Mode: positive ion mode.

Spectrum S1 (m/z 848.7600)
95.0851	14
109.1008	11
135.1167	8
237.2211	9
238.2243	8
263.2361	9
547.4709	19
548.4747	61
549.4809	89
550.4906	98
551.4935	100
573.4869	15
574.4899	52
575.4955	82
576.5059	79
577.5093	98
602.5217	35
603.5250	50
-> Ion formula probably C53H100NO6+. The selected precursor is its M+2 isotope peak. tR 27.1 min.

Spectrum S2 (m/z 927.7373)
575.5444	3
597.4918	31
598.5709	6
601.5183	4 [C39H69O4+]
621.5050	7
623.4974	60 [C39H68NaO4+]
624.5079	10
625.5339	5
645.5522	51
646.5263	10
647.5354	100 [C42H72NaO3+]
648.4976	18
649.4997	6
671.5406	57 [C46H71O3+]
672.5327	11 [C42H72O6+•]
673.5056	5
-> Likely formula C59H100O6 ([M+Na]+, ion C59H100NaO6+). Class: Glycerolipids. A better scan would help confirm this. Estimated probability 0.90. tR 27.0 min.

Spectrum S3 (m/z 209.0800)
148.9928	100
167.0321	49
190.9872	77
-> Ion formula C11H13O4+; adduct and structure open. A better scan would help confirm this. Much of the strong signal is not assigned to this ion. tR 27.0 min.

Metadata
Organism: Homo sapiens
Acquired on: LTQ Velos ETD
Preparation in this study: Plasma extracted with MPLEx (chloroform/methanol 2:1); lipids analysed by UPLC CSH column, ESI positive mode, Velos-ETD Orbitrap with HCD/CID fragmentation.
Sample: clinical group: undiagnosed disease network participant (proband or relative); material: blood plasma; method: LC-MS/MS lipidomics, positive mode
Dataset: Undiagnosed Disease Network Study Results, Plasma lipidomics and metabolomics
